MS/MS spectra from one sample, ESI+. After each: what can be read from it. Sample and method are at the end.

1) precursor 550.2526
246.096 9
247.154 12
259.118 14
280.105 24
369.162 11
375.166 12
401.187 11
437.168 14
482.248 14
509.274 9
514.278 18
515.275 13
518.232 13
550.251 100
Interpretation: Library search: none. Formula: undetermined. Retention 216 s.

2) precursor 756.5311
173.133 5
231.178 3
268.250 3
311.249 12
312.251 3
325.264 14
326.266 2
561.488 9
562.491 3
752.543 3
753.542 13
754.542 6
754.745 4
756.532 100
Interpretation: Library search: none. Formula: undetermined. Fragments with one fitting formula: 173.133 C13H17+. Retention 435 s.

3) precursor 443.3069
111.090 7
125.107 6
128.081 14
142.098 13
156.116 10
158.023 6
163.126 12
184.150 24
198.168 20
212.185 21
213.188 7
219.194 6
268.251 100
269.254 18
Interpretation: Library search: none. Formula: undetermined. Fragments with one fitting formula: 128.081 C5H10N3O+, 125.107 C7H13N2+. Retention 69 s.

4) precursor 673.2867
539.231 7
580.227 9 C30H34N3O9+ (C6H7N lost)
597.269 11 C34H37N4O6+ (C2H4O3 lost)
600.261 9 C35H38NO8+ (CH3N3O lost)
601.252 7 C34H37N2O8+ (C2H4N2O lost)
613.266 8 C34H37N4O7+ (C2H4O2 lost)
621.234 7 C35H33N4O7+ (CH8O2 lost)
627.281 7 C35H39N4O7+ (CH2O2 lost)
629.297 13 C35H41N4O7+ (CO2 lost)
639.244 41 C35H35N4O8+ (CH6O lost)
640.246 8
641.257 15
671.283 6
673.288 100
Interpretation: Ion formula probably C36H41N4O9+. Estimated probability 0.59. Retention 67 s.

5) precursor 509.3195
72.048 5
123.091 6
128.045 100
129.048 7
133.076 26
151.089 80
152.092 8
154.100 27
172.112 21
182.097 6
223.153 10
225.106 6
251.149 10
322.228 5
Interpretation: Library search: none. Formula: undetermined. Fragments with one fitting formula: 172.112 C12H14N+, 133.076 C8H9N2+, 123.091 C7H11N2+. Retention 183 s.

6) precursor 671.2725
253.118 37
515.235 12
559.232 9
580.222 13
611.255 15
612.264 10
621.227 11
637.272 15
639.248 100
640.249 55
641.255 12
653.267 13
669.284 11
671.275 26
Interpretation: C36H39N4O9+; most likely C36H38N4O9 as [M+H]+. No structure assigned. Retention 151 s.

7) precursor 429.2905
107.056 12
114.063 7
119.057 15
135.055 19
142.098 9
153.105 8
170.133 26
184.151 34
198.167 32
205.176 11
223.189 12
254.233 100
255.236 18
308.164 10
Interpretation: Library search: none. Formula: undetermined. Fragments with one fitting formula: 142.098 C6H12N3O+. Retention 57 s.

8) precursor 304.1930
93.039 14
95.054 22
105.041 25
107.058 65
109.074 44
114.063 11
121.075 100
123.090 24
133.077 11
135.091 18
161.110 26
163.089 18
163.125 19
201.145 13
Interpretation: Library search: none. Formula: undetermined. Retention 44 s.

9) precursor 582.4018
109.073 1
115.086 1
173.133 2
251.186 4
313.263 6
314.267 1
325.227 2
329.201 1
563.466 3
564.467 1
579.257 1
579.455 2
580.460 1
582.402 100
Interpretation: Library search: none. Formula: undetermined. Fragments with one fitting formula: 173.133 C13H17+. Retention 360 s.

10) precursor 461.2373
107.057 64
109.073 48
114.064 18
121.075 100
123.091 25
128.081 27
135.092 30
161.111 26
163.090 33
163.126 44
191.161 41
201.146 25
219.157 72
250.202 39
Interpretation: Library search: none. Formula: undetermined. Fragments with one fitting formula: 135.092 C8H11N2+, 123.091 C7H11N2+. Retention 46 s.

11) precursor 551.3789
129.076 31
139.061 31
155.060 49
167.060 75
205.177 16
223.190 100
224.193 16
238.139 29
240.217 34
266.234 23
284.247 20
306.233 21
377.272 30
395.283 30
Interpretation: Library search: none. Formula: undetermined. Fragments with one fitting formula: 139.061 C5H7N4O+. Retention 190 s.

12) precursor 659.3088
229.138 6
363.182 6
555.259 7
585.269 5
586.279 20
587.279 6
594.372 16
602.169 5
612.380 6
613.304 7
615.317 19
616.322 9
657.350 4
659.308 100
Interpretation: Ion formula probably C36H43N4O8+. Retention 29 s.

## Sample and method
Organism: Moorena bouillonii
Mass spectrometer: impact HD
Study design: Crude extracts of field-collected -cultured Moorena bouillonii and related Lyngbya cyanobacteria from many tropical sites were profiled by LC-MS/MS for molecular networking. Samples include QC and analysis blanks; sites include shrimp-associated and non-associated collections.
This injection: extract: dichloromethane-methanol (2:1); material: cyanobacterial biomass; setting: Solomon Islands; shrimp association: shrimp
Title: Moorena bouillonii extracts
Tags: Cyanobacterium, Moorena bouillonii
